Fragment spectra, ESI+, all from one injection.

MsmsSpectrum(spectrum_id="S1", charge_state="1+", energy=35, prec_mz=1101.6995, peakList=[(665.269, 100), (1083.693, 35, "C60H91N8O10+ (loss of H2O)"), (647.363, 34), (485.287, 18), (1043.508, 13), (607.349, 11), (891.405, 9), (486.246, 8), (892.421, 7), (970.493, 7), (339.170, 6), (632.312, 5), (598.280, 5), (988.408, 4)])
Result: [M+H]+ of C60H92N8O11; a weak lead is Aureobasidin A, CCC(C)C1NC(=O)C2CCCN2C(=O)C(Cc2ccccc2)N(C)C(=O)C(Cc2ccccc2)NC(=O)C(C(C)C)N(C)C(=O)C(C(C)CC)OC(=O)C(C(C)(C)O)N(C)C(=O)C(CC(C)C)NC(=O)C(C(C)C)N(C)C1=O or something close to it. A better scan would help confirm this. Retention 47.2 min.
Structure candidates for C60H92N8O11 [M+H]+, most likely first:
Aureobasidin A, CCC(C)C1NC(=O)C2CCCN2C(=O)C(Cc2ccccc2)N(C)C(=O)C(Cc2ccccc2)NC(=O)C(C(C)C)N(C)C(=O)C(C(C)CC)OC(=O)C(C(C)(C)O)N(C)C(=O)C(CC(C)C)NC(=O)C(C(C)C)N(C)C1=O 0.52
CCC(C)C1OC(=O)C(C(C)(C)O)N(C)C(=O)C(CC(C)C)NC(=O)C(C(C)C)N(C)C(=O)C(CC(C)C)NC(=O)C2CCCN2C(=O)C(Cc2ccccc2)N(C)C(=O)C(Cc2ccccc2)NC(=O)C(C(C)C)N(C)C1=O 0.03
none of these 0.45

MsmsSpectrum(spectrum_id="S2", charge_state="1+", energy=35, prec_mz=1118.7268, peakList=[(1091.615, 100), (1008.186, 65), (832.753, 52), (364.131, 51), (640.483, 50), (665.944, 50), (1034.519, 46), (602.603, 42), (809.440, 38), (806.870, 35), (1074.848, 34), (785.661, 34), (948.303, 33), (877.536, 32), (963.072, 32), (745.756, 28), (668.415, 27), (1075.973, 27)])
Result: Ion formula probably C60H96N9O11+. Another ion of the same compound would help confirm this. Some main peaks are unassigned, so the spectrum may be mixed. Retention 47.2 min.

MsmsSpectrum(spectrum_id="S3", charge_state="1+", energy=35, prec_mz=1101.6984, peakList=[(665.224, 100, "C31H33N6O11+"), (1083.555, 34), (647.305, 29), (485.317, 18), (1043.490, 17), (607.374, 8), (486.173, 7), (891.517, 7), (970.698, 4, "C58H92N5O7+ (loss of C2HN3O4)"), (892.460, 4), (339.123, 4)])
Result: [M+H]+ of C60H92N8O11; a weak lead is Aureobasidin A, CCC(C)C1NC(=O)C2CCCN2C(=O)C(Cc2ccccc2)N(C)C(=O)C(Cc2ccccc2)NC(=O)C(C(C)C)N(C)C(=O)C(C(C)CC)OC(=O)C(C(C)(C)O)N(C)C(=O)C(CC(C)C)NC(=O)C(C(C)C)N(C)C1=O or something close to it. A better scan would help confirm this. Retention 47.2 min.
Structure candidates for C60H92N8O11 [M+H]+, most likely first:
Aureobasidin A, CCC(C)C1NC(=O)C2CCCN2C(=O)C(Cc2ccccc2)N(C)C(=O)C(Cc2ccccc2)NC(=O)C(C(C)C)N(C)C(=O)C(C(C)CC)OC(=O)C(C(C)(C)O)N(C)C(=O)C(CC(C)C)NC(=O)C(C(C)C)N(C)C1=O 0.52
CCC(C)C1OC(=O)C(C(C)(C)O)N(C)C(=O)C(CC(C)C)NC(=O)C(C(C)C)N(C)C(=O)C(CC(C)C)NC(=O)C2CCCN2C(=O)C(Cc2ccccc2)N(C)C(=O)C(Cc2ccccc2)NC(=O)C(C(C)C)N(C)C1=O 0.09
CCC(C)C1NC(=O)C2CCCN2C(=O)C(Cc2ccccc2)N(C)C(=O)C(Cc2ccccc2)NC(=O)C(C(C)C)N(C)C(=O)C(C(C)CC)OC(=O)C(C(O)CC)N(C)C(=O)C(CC(C)C)NC(=O)C(C(C)C)N(C)C1=O 0.05
CCC(C)C1N=C(O)C2CCCN2C(=O)C(C(O)c2ccccc2)N(C)C(=O)C(Cc2ccccc2)N=C(O)C(C(C)C)N(C)C(=O)C(C(C)CC)OC(=O)C(C(C)C)N(C)C(=O)C(CC(C)C)N=C(O)C(C(C)C)N(C)C1=O 0.04
none of these 0.30

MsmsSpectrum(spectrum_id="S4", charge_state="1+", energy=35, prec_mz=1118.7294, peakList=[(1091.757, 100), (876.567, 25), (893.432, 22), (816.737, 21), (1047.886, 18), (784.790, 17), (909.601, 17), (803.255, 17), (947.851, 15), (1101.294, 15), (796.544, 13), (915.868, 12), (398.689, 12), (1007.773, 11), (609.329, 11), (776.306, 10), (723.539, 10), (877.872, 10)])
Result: Ion formula probably C60H96N9O11+. Another ion of the same compound would help confirm this. Some main peaks are unassigned, so the spectrum may be mixed. Retention 47.2 min.

MsmsSpectrum(spectrum_id="S5", charge_state="1+", energy=35, prec_mz=1139.6516, peakList=[(1081.563, 100, "C56H82KN8O11+ (loss of C4H10)"), (1121.753, 38)])
Result: [M+K]+ of C60H92N8O11; probably Aureobasidin A, CCC(C)C1NC(=O)C2CCCN2C(=O)C(Cc2ccccc2)N(C)C(=O)C(Cc2ccccc2)NC(=O)C(C(C)C)N(C)C(=O)C(C(C)CC)OC(=O)C(C(C)(C)O)N(C)C(=O)C(CC(C)C)NC(=O)C(C(C)C)N(C)C1=O or a near isomer. Another ion of the same compound would help confirm this. Retention 47.2 min.

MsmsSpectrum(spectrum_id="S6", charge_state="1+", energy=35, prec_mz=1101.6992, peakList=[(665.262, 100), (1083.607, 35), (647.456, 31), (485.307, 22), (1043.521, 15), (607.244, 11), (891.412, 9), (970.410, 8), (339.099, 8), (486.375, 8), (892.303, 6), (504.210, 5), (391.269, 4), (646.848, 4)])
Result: [M+H]+ of C60H92N8O11; a weak lead is Aureobasidin A, CCC(C)C1NC(=O)C2CCCN2C(=O)C(Cc2ccccc2)N(C)C(=O)C(Cc2ccccc2)NC(=O)C(C(C)C)N(C)C(=O)C(C(C)CC)OC(=O)C(C(C)(C)O)N(C)C(=O)C(CC(C)C)NC(=O)C(C(C)C)N(C)C1=O or something close to it. A better scan would help confirm this. Retention 47.2 min.
Structure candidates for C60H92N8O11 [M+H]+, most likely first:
Aureobasidin A, CCC(C)C1NC(=O)C2CCCN2C(=O)C(Cc2ccccc2)N(C)C(=O)C(Cc2ccccc2)NC(=O)C(C(C)C)N(C)C(=O)C(C(C)CC)OC(=O)C(C(C)(C)O)N(C)C(=O)C(CC(C)C)NC(=O)C(C(C)C)N(C)C1=O 0.52
CCC(C)C1OC(=O)C(C(C)(C)O)N(C)C(=O)C(CC(C)C)NC(=O)C(C(C)C)N(C)C(=O)C(CC(C)C)NC(=O)C2CCCN2C(=O)C(Cc2ccccc2)N(C)C(=O)C(Cc2ccccc2)NC(=O)C(C(C)C)N(C)C1=O 0.06
CCC(C)C1NC(=O)C2CCCN2C(=O)C(Cc2ccccc2)N(C)C(=O)C(Cc2ccccc2)NC(=O)C(C(C)C)N(C)C(=O)C(C(C)CC)OC(=O)C(C(O)CC)N(C)C(=O)C(CC(C)C)NC(=O)C(C(C)C)N(C)C1=O 0.04
none of these 0.38

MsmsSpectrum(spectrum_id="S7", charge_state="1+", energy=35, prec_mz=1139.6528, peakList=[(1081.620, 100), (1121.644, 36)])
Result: Ion formula probably C60H92KN8O11+. Another ion of the same compound would help confirm this. Retention 47.2 min.

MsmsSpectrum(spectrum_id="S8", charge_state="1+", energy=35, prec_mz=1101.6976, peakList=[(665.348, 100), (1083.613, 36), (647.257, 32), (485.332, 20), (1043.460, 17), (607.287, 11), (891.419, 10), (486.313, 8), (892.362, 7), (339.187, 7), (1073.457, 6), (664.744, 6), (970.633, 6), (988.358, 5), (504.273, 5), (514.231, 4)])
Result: [M+H]+ of C60H92N8O11; a weak lead is Aureobasidin A, CCC(C)C1NC(=O)C2CCCN2C(=O)C(Cc2ccccc2)N(C)C(=O)C(Cc2ccccc2)NC(=O)C(C(C)C)N(C)C(=O)C(C(C)CC)OC(=O)C(C(C)(C)O)N(C)C(=O)C(CC(C)C)NC(=O)C(C(C)C)N(C)C1=O or something close to it. A better scan would help confirm this. Retention 47.3 min.
Structure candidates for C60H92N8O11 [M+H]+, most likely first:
Aureobasidin A, CCC(C)C1NC(=O)C2CCCN2C(=O)C(Cc2ccccc2)N(C)C(=O)C(Cc2ccccc2)NC(=O)C(C(C)C)N(C)C(=O)C(C(C)CC)OC(=O)C(C(C)(C)O)N(C)C(=O)C(CC(C)C)NC(=O)C(C(C)C)N(C)C1=O 0.52
CCC(C)C1OC(=O)C(C(C)(C)O)N(C)C(=O)C(CC(C)C)NC(=O)C(C(C)C)N(C)C(=O)C(CC(C)C)NC(=O)C2CCCN2C(=O)C(Cc2ccccc2)N(C)C(=O)C(Cc2ccccc2)NC(=O)C(C(C)C)N(C)C1=O 0.06
CCC(C)C1NC(=O)C2CCCN2C(=O)C(Cc2ccccc2)N(C)C(=O)C(Cc2ccccc2)NC(=O)C(C(C)C)N(C)C(=O)C(C(C)CC)OC(=O)C(C(O)CC)N(C)C(=O)C(CC(C)C)NC(=O)C(C(C)C)N(C)C1=O 0.04
none of these 0.38

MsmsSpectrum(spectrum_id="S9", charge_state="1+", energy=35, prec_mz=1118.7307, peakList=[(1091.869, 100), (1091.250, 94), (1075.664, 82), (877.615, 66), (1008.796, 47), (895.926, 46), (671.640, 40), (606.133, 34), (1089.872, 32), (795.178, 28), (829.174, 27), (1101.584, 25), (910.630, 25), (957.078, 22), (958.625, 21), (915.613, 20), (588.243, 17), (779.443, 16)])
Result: Ion formula probably C60H96N9O11+. Another ion of the same compound would help confirm this. Some main peaks are unassigned, so the spectrum may be mixed. Retention 47.3 min.

MsmsSpectrum(spectrum_id="S10", charge_state="1+", energy=35, prec_mz=1101.6970, peakList=[(665.279, 100, "C34H41N4O10+"), (647.297, 31), (1083.562, 29), (485.327, 26), (1043.581, 9), (486.261, 8), (891.369, 7), (607.304, 7), (970.449, 6), (339.162, 6), (892.460, 5), (504.328, 5), (391.183, 4)])
Result: [M+H]+ of C60H92N8O11; a weak lead is Aureobasidin A, CCC(C)C1NC(=O)C2CCCN2C(=O)C(Cc2ccccc2)N(C)C(=O)C(Cc2ccccc2)NC(=O)C(C(C)C)N(C)C(=O)C(C(C)CC)OC(=O)C(C(C)(C)O)N(C)C(=O)C(CC(C)C)NC(=O)C(C(C)C)N(C)C1=O or something close to it. Retention 47.3 min.
Structure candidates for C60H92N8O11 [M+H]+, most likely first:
Aureobasidin A, CCC(C)C1NC(=O)C2CCCN2C(=O)C(Cc2ccccc2)N(C)C(=O)C(Cc2ccccc2)NC(=O)C(C(C)C)N(C)C(=O)C(C(C)CC)OC(=O)C(C(C)(C)O)N(C)C(=O)C(CC(C)C)NC(=O)C(C(C)C)N(C)C1=O 0.56
none of these 0.44

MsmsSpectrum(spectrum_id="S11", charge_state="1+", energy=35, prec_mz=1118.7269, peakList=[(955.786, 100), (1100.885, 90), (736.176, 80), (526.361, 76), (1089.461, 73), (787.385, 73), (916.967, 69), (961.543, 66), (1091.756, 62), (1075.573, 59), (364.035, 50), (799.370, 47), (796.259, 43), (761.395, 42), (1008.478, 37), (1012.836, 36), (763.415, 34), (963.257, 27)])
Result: Ion formula probably C60H96N9O11+. Another ion of the same compound would help confirm this. Some main peaks are unassigned, so the spectrum may be mixed. Retention 47.3 min.

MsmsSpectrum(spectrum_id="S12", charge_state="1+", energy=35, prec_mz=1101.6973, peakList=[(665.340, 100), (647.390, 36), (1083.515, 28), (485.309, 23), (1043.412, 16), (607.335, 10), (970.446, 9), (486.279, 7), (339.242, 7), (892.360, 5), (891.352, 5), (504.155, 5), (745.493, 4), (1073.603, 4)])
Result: [M+H]+ of C60H92N8O11; a weak lead is Aureobasidin A, CCC(C)C1NC(=O)C2CCCN2C(=O)C(Cc2ccccc2)N(C)C(=O)C(Cc2ccccc2)NC(=O)C(C(C)C)N(C)C(=O)C(C(C)CC)OC(=O)C(C(C)(C)O)N(C)C(=O)C(CC(C)C)NC(=O)C(C(C)C)N(C)C1=O or something close to it. Retention 47.3 min.
Structure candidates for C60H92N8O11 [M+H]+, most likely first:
Aureobasidin A, CCC(C)C1NC(=O)C2CCCN2C(=O)C(Cc2ccccc2)N(C)C(=O)C(Cc2ccccc2)NC(=O)C(C(C)C)N(C)C(=O)C(C(C)CC)OC(=O)C(C(C)(C)O)N(C)C(=O)C(CC(C)C)NC(=O)C(C(C)C)N(C)C1=O 0.56
none of these 0.44

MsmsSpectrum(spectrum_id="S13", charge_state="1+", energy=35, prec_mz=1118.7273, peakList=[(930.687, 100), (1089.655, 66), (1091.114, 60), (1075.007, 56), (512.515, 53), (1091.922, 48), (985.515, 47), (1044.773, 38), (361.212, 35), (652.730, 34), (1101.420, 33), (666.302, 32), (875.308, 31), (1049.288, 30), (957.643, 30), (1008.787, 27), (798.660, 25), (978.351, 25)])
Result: Ion formula probably C60H96N9O11+. Another ion of the same compound would help confirm this. Some main peaks are unassigned, so the spectrum may be mixed. Retention 47.3 min.

MsmsSpectrum(spectrum_id="S14", charge_state="1+", energy=35, prec_mz=1101.6984, peakList=[(665.330, 100), (647.326, 31), (1083.688, 24, "C60H91N8O10+ (loss of H2O)"), (485.296, 21), (1043.496, 13), (607.323, 11), (486.212, 8), (892.408, 7), (891.419, 7), (970.449, 6), (988.531, 5), (745.415, 4)])
Result: [M+H]+ of C60H92N8O11; a weak lead is Aureobasidin A, CCC(C)C1NC(=O)C2CCCN2C(=O)C(Cc2ccccc2)N(C)C(=O)C(Cc2ccccc2)NC(=O)C(C(C)C)N(C)C(=O)C(C(C)CC)OC(=O)C(C(C)(C)O)N(C)C(=O)C(CC(C)C)NC(=O)C(C(C)C)N(C)C1=O or something close to it. A better scan would help confirm this. Retention 47.4 min.
Structure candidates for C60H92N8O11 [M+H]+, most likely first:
Aureobasidin A, CCC(C)C1NC(=O)C2CCCN2C(=O)C(Cc2ccccc2)N(C)C(=O)C(Cc2ccccc2)NC(=O)C(C(C)C)N(C)C(=O)C(C(C)CC)OC(=O)C(C(C)(C)O)N(C)C(=O)C(CC(C)C)NC(=O)C(C(C)C)N(C)C1=O 0.52
CCC(C)C1OC(=O)C(C(C)(C)O)N(C)C(=O)C(CC(C)C)NC(=O)C(C(C)C)N(C)C(=O)C(CC(C)C)NC(=O)C2CCCN2C(=O)C(Cc2ccccc2)N(C)C(=O)C(Cc2ccccc2)NC(=O)C(C(C)C)N(C)C1=O 0.09
CCC(C)C1NC(=O)C2CCCN2C(=O)C(Cc2ccccc2)N(C)C(=O)C(Cc2ccccc2)NC(=O)C(C(C)C)N(C)C(=O)C(C(C)CC)OC(=O)C(C(O)CC)N(C)C(=O)C(CC(C)C)NC(=O)C(C(C)C)N(C)C1=O 0.05
CCC(C)C1N=C(O)C2CCCN2C(=O)C(C(O)c2ccccc2)N(C)C(=O)C(Cc2ccccc2)N=C(O)C(C(C)C)N(C)C(=O)C(C(C)CC)OC(=O)C(C(C)C)N(C)C(=O)C(CC(C)C)N=C(O)C(C(C)C)N(C)C1=O 0.04
none of these 0.30

MsmsSpectrum(spectrum_id="S15", charge_state="1+", energy=35, prec_mz=1139.6539, peakList=[(1081.592, 100, "C58H86KN6O11+ (loss of C2H6N2)"), (1121.647, 38, "C60H90KN8O10+ (loss of H2O)")])
Result: [M+K]+ of C60H92N8O11; probably Aureobasidin A, CCC(C)C1NC(=O)C2CCCN2C(=O)C(Cc2ccccc2)N(C)C(=O)C(Cc2ccccc2)NC(=O)C(C(C)C)N(C)C(=O)C(C(C)CC)OC(=O)C(C(C)(C)O)N(C)C(=O)C(CC(C)C)NC(=O)C(C(C)C)N(C)C1=O or a near isomer. Another ion of the same compound would help confirm this. Retention 47.4 min.

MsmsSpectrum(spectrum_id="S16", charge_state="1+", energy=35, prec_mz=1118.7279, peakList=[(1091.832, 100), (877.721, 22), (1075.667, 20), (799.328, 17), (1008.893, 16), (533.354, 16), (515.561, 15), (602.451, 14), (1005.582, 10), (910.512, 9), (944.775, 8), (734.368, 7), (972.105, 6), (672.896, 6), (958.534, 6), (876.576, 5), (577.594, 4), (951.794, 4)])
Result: Ion formula probably C60H96N9O11+. Another ion of the same compound would help confirm this. Some main peaks are unassigned, so the spectrum may be mixed. Retention 47.4 min.

MsmsSpectrum(spectrum_id="S17", charge_state="1+", energy=35, prec_mz=1101.6968, peakList=[(665.233, 100, "C30H33N8O10+"), (1083.575, 41), (647.341, 33), (485.286, 22), (1043.500, 17), (607.338, 13), (486.259, 11), (891.321, 10), (504.210, 5), (339.324, 5), (892.397, 5), (988.489, 5), (970.392, 4)])
Result: [M+H]+ of C60H92N8O11; a weak lead is Aureobasidin A, CCC(C)C1NC(=O)C2CCCN2C(=O)C(Cc2ccccc2)N(C)C(=O)C(Cc2ccccc2)NC(=O)C(C(C)C)N(C)C(=O)C(C(C)CC)OC(=O)C(C(C)(C)O)N(C)C(=O)C(CC(C)C)NC(=O)C(C(C)C)N(C)C1=O or something close to it. Likely class: Peptidomimetics. A better scan would help confirm this. Retention 47.4 min.
Structure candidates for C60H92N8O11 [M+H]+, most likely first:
Aureobasidin A, CCC(C)C1NC(=O)C2CCCN2C(=O)C(Cc2ccccc2)N(C)C(=O)C(Cc2ccccc2)NC(=O)C(C(C)C)N(C)C(=O)C(C(C)CC)OC(=O)C(C(C)(C)O)N(C)C(=O)C(CC(C)C)NC(=O)C(C(C)C)N(C)C1=O 0.52
CCC(C)C1OC(=O)C(C(C)(C)O)N(C)C(=O)C(CC(C)C)NC(=O)C(C(C)C)N(C)C(=O)C(CC(C)C)NC(=O)C2CCCN2C(=O)C(Cc2ccccc2)N(C)C(=O)C(Cc2ccccc2)NC(=O)C(C(C)C)N(C)C1=O 0.10
CCC(C)C1N=C(O)C2CCCN2C(=O)C(C(O)c2ccccc2)N(C)C(=O)C(Cc2ccccc2)N=C(O)C(C(C)C)N(C)C(=O)C(C(C)CC)OC(=O)C(C(C)C)N(C)C(=O)C(CC(C)C)N=C(O)C(C(C)C)N(C)C1=O 0.07
CCC(C)C1NC(=O)C2CCCN2C(=O)C(Cc2ccccc2)N(C)C(=O)C(Cc2ccccc2)NC(=O)C(C(C)C)N(C)C(=O)C(C(C)CC)OC(=O)C(C(O)CC)N(C)C(=O)C(CC(C)C)NC(=O)C(C(C)C)N(C)C1=O 0.04
CCC(C)C1NC(=O)C2CCCN2C(=O)C(Cc2ccccc2)N(C)C(=O)C(Cc2ccccc2)NC(=O)C(C(C)C)N(C)C(=O)C(C(C)CC)OC(=O)C(C(C)CO)N(C)C(=O)C(CC(C)C)NC(=O)C(C(C)C)N(C)C1=O 0.03
none of these 0.24

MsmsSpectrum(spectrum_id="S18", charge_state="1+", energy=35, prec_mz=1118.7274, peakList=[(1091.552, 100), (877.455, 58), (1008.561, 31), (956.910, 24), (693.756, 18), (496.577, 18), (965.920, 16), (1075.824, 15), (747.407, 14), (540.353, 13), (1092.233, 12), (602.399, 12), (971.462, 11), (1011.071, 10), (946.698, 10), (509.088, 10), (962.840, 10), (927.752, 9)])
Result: Ion formula C60H96N9O11+; adduct and structure open. Another ion of the same compound would help confirm this. Some main peaks are unassigned, so the spectrum may be mixed. Retention 47.4 min.

MsmsSpectrum(spectrum_id="S19", charge_state="1+", energy=35, prec_mz=1101.6975, peakList=[(665.384, 100), (1083.682, 35, "C60H91N8O10+ (loss of H2O)"), (647.366, 30), (485.311, 27), (1043.462, 16), (607.258, 11), (891.395, 11), (504.249, 7), (988.464, 6), (892.505, 6, "C48H70N5O11+"), (970.518, 6), (1073.509, 5), (486.331, 5), (632.258, 4), (834.315, 4)])
Result: [M+H]+ of C60H92N8O11; a weak lead is Aureobasidin A, CCC(C)C1NC(=O)C2CCCN2C(=O)C(Cc2ccccc2)N(C)C(=O)C(Cc2ccccc2)NC(=O)C(C(C)C)N(C)C(=O)C(C(C)CC)OC(=O)C(C(C)(C)O)N(C)C(=O)C(CC(C)C)NC(=O)C(C(C)C)N(C)C1=O or something close to it. Likely class: Peptidomimetics. Retention 47.4 min.
Structure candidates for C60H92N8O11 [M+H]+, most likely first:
Aureobasidin A, CCC(C)C1NC(=O)C2CCCN2C(=O)C(Cc2ccccc2)N(C)C(=O)C(Cc2ccccc2)NC(=O)C(C(C)C)N(C)C(=O)C(C(C)CC)OC(=O)C(C(C)(C)O)N(C)C(=O)C(CC(C)C)NC(=O)C(C(C)C)N(C)C1=O 0.56
CCC(C)C1OC(=O)C(C(C)(C)O)N(C)C(=O)C(CC(C)C)NC(=O)C(C(C)C)N(C)C(=O)C(CC(C)C)NC(=O)C2CCCN2C(=O)C(Cc2ccccc2)N(C)C(=O)C(Cc2ccccc2)NC(=O)C(C(C)C)N(C)C1=O 0.11
CCC(C)C1N=C(O)C2CCCN2C(=O)C(C(O)c2ccccc2)N(C)C(=O)C(Cc2ccccc2)N=C(O)C(C(C)C)N(C)C(=O)C(C(C)CC)OC(=O)C(C(C)C)N(C)C(=O)C(CC(C)C)N=C(O)C(C(C)C)N(C)C1=O 0.07
CCC(C)C1NC(=O)C2CCCN2C(=O)C(Cc2ccccc2)N(C)C(=O)C(Cc2ccccc2)NC(=O)C(C(C)C)N(C)C(=O)C(C(C)CC)OC(=O)C(C(O)CC)N(C)C(=O)C(CC(C)C)NC(=O)C(C(C)C)N(C)C1=O 0.05
CCC(C)C1NC(=O)C2CCCN2C(=O)C(Cc2ccccc2)N(C)C(=O)C(Cc2ccccc2)NC(=O)C(C(C)C)N(C)C(=O)C(C(C)CC)OC(=O)C(C(C)CO)N(C)C(=O)C(CC(C)C)NC(=O)C(C(C)C)N(C)C1=O 0.04
none of these 0.17

MsmsSpectrum(spectrum_id="S20", charge_state="1+", energy=35, prec_mz=1101.6989, peakList=[(665.258, 100, "C32H37N6O10+"), (647.368, 35), (1083.641, 33), (485.389, 24), (1043.426, 19), (607.162, 12, "C29H27N4O11+"), (891.431, 11), (486.362, 10), (970.493, 7), (892.431, 6), (504.366, 5), (339.188, 5), (988.478, 4), (598.257, 4)])
Result: [M+H]+ of C60H92N8O11; a weak lead is Aureobasidin A, CCC(C)C1NC(=O)C2CCCN2C(=O)C(Cc2ccccc2)N(C)C(=O)C(Cc2ccccc2)NC(=O)C(C(C)C)N(C)C(=O)C(C(C)CC)OC(=O)C(C(C)(C)O)N(C)C(=O)C(CC(C)C)NC(=O)C(C(C)C)N(C)C1=O or something close to it. A better scan would help confirm this. Retention 47.5 min.
Structure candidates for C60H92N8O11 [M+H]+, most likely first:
Aureobasidin A, CCC(C)C1NC(=O)C2CCCN2C(=O)C(Cc2ccccc2)N(C)C(=O)C(Cc2ccccc2)NC(=O)C(C(C)C)N(C)C(=O)C(C(C)CC)OC(=O)C(C(C)(C)O)N(C)C(=O)C(CC(C)C)NC(=O)C(C(C)C)N(C)C1=O 0.52
CCC(C)C1OC(=O)C(C(C)(C)O)N(C)C(=O)C(CC(C)C)NC(=O)C(C(C)C)N(C)C(=O)C(CC(C)C)NC(=O)C2CCCN2C(=O)C(Cc2ccccc2)N(C)C(=O)C(Cc2ccccc2)NC(=O)C(C(C)C)N(C)C1=O 0.03
none of these 0.45

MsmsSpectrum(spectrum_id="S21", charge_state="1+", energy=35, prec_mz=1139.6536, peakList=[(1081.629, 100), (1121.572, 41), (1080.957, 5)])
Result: Ion formula C60H92KN8O11+; adduct and structure open. Another ion of the same compound would help confirm this. Retention 47.5 min.

MsmsSpectrum(spectrum_id="S22", charge_state="1+", energy=35, prec_mz=1101.6980, peakList=[(665.260, 100, "C32H37N6O10+"), (1083.633, 35), (647.333, 33), (485.321, 17), (1043.552, 13), (607.199, 12, "C30H31N4O10+"), (486.325, 7), (339.144, 6), (892.401, 6), (891.270, 5), (970.346, 5), (988.511, 4)])
Result: [M+H]+ of C60H92N8O11; a weak lead is Aureobasidin A, CCC(C)C1NC(=O)C2CCCN2C(=O)C(Cc2ccccc2)N(C)C(=O)C(Cc2ccccc2)NC(=O)C(C(C)C)N(C)C(=O)C(C(C)CC)OC(=O)C(C(C)(C)O)N(C)C(=O)C(CC(C)C)NC(=O)C(C(C)C)N(C)C1=O or something close to it. A better scan would help confirm this. Retention 47.5 min.
Structure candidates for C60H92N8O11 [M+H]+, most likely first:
Aureobasidin A, CCC(C)C1NC(=O)C2CCCN2C(=O)C(Cc2ccccc2)N(C)C(=O)C(Cc2ccccc2)NC(=O)C(C(C)C)N(C)C(=O)C(C(C)CC)OC(=O)C(C(C)(C)O)N(C)C(=O)C(CC(C)C)NC(=O)C(C(C)C)N(C)C1=O 0.52
CCC(C)C1OC(=O)C(C(C)(C)O)N(C)C(=O)C(CC(C)C)NC(=O)C(C(C)C)N(C)C(=O)C(CC(C)C)NC(=O)C2CCCN2C(=O)C(Cc2ccccc2)N(C)C(=O)C(Cc2ccccc2)NC(=O)C(C(C)C)N(C)C1=O 0.03
none of these 0.45

MsmsSpectrum(spectrum_id="S23", charge_state="1+", energy=35, prec_mz=1139.6510, peakList=[(1081.577, 100, "C56H82KN8O11+ (loss of C4H10)"), (1121.615, 41), (1010.569, 4)])
Result: [M+K]+ of C60H92N8O11; a weak lead is Aureobasidin A, CCC(C)C1NC(=O)C2CCCN2C(=O)C(Cc2ccccc2)N(C)C(=O)C(Cc2ccccc2)NC(=O)C(C(C)C)N(C)C(=O)C(C(C)CC)OC(=O)C(C(C)(C)O)N(C)C(=O)C(CC(C)C)NC(=O)C(C(C)C)N(C)C1=O or something close to it. Likely class: Peptidomimetics. Another ion of the same compound would help confirm this. Retention 47.5 min.

MsmsSpectrum(spectrum_id="S24", charge_state="1+", energy=35, prec_mz=1101.6931, peakList=[(665.312, 100), (1083.675, 33, "C60H91N8O10+ (loss of H2O)"), (647.269, 31), (485.350, 22), (1043.427, 21), (891.375, 10), (607.425, 8), (970.505, 8), (486.344, 7), (892.419, 6), (339.366, 5), (504.247, 5)])
Result: [M+H]+ of C60H92N8O11; a weak lead is Aureobasidin A, CCC(C)C1NC(=O)C2CCCN2C(=O)C(Cc2ccccc2)N(C)C(=O)C(Cc2ccccc2)NC(=O)C(C(C)C)N(C)C(=O)C(C(C)CC)OC(=O)C(C(C)(C)O)N(C)C(=O)C(CC(C)C)NC(=O)C(C(C)C)N(C)C1=O or something close to it. Likely class: Peptidomimetics. A better scan would help confirm this. Retention 47.5 min.
Structure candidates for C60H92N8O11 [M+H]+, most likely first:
Aureobasidin A, CCC(C)C1NC(=O)C2CCCN2C(=O)C(Cc2ccccc2)N(C)C(=O)C(Cc2ccccc2)NC(=O)C(C(C)C)N(C)C(=O)C(C(C)CC)OC(=O)C(C(C)(C)O)N(C)C(=O)C(CC(C)C)NC(=O)C(C(C)C)N(C)C1=O 0.52
CCC(C)C1OC(=O)C(C(C)(C)O)N(C)C(=O)C(CC(C)C)NC(=O)C(C(C)C)N(C)C(=O)C(CC(C)C)NC(=O)C2CCCN2C(=O)C(Cc2ccccc2)N(C)C(=O)C(Cc2ccccc2)NC(=O)C(C(C)C)N(C)C1=O 0.10
CCC(C)C1NC(=O)C2CCCN2C(=O)C(Cc2ccccc2)N(C)C(=O)C(Cc2ccccc2)NC(=O)C(C(C)C)N(C)C(=O)C(C(C)CC)OC(=O)C(C(O)CC)N(C)C(=O)C(CC(C)C)NC(=O)C(C(C)C)N(C)C1=O 0.04
CCC(C)C1N=C(O)C2CCCN2C(=O)C(C(O)c2ccccc2)N(C)C(=O)C(Cc2ccccc2)N=C(O)C(C(C)C)N(C)C(=O)C(C(C)CC)OC(=O)C(C(C)C)N(C)C(=O)C(CC(C)C)N=C(O)C(C(C)C)N(C)C1=O 0.04
CCC(C)C1NC(=O)C2CCCN2C(=O)C(Cc2ccccc2)N(C)C(=O)C(Cc2ccccc2)NC(=O)C(C(C)C)N(C)C(=O)C(C(C)CC)OC(=O)C(C(C)CO)N(C)C(=O)C(CC(C)C)NC(=O)C(C(C)C)N(C)C1=O 0.03
none of these 0.27

MsmsSpectrum(spectrum_id="S25", charge_state="1+", energy=35, prec_mz=1101.7017, peakList=[(665.206, 100), (647.314, 31), (1083.717, 28), (485.364, 24), (1043.432, 18), (607.335, 13), (892.405, 7), (891.454, 7, "C45H63N8O11+"), (970.397, 6), (339.279, 6), (1083.083, 5), (504.253, 5), (486.416, 5), (632.400, 4)])
Result: [M+H]+ of C60H92N8O11; a weak lead is Aureobasidin A, CCC(C)C1NC(=O)C2CCCN2C(=O)C(Cc2ccccc2)N(C)C(=O)C(Cc2ccccc2)NC(=O)C(C(C)C)N(C)C(=O)C(C(C)CC)OC(=O)C(C(C)(C)O)N(C)C(=O)C(CC(C)C)NC(=O)C(C(C)C)N(C)C1=O or something close to it. A better scan would help confirm this. Retention 47.6 min.
Structure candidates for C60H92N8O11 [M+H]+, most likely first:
Aureobasidin A, CCC(C)C1NC(=O)C2CCCN2C(=O)C(Cc2ccccc2)N(C)C(=O)C(Cc2ccccc2)NC(=O)C(C(C)C)N(C)C(=O)C(C(C)CC)OC(=O)C(C(C)(C)O)N(C)C(=O)C(CC(C)C)NC(=O)C(C(C)C)N(C)C1=O 0.52
CCC(C)C1OC(=O)C(C(C)(C)O)N(C)C(=O)C(CC(C)C)NC(=O)C(C(C)C)N(C)C(=O)C(CC(C)C)NC(=O)C2CCCN2C(=O)C(Cc2ccccc2)N(C)C(=O)C(Cc2ccccc2)NC(=O)C(C(C)C)N(C)C1=O 0.08
CCC(C)C1NC(=O)C2CCCN2C(=O)C(Cc2ccccc2)N(C)C(=O)C(Cc2ccccc2)NC(=O)C(C(C)C)N(C)C(=O)C(C(C)CC)OC(=O)C(C(O)CC)N(C)C(=O)C(CC(C)C)NC(=O)C(C(C)C)N(C)C1=O 0.05
CCC(C)C1N=C(O)C2CCCN2C(=O)C(C(O)c2ccccc2)N(C)C(=O)C(Cc2ccccc2)N=C(O)C(C(C)C)N(C)C(=O)C(C(C)CC)OC(=O)C(C(C)C)N(C)C(=O)C(CC(C)C)N=C(O)C(C(C)C)N(C)C1=O 0.04
CCC(C)C1NC(=O)C2CCCN2C(=O)C(Cc2ccccc2)N(C)C(=O)C(Cc2ccccc2)NC(=O)C(C(C)C)N(C)C(=O)C(C(C)CC)OC(=O)C(C(C)CO)N(C)C(=O)C(CC(C)C)NC(=O)C(C(C)C)N(C)C1=O 0.03
none of these 0.28

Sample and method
Study organism: Brassica oleracea var. capitata
MS platform: LTQ-FT (Thermo Fisher Scientific)
Sample metadata: organism: Brassica oleracea var. capitata; tissue: leaf; cultivar: YR Tenkuu
Study: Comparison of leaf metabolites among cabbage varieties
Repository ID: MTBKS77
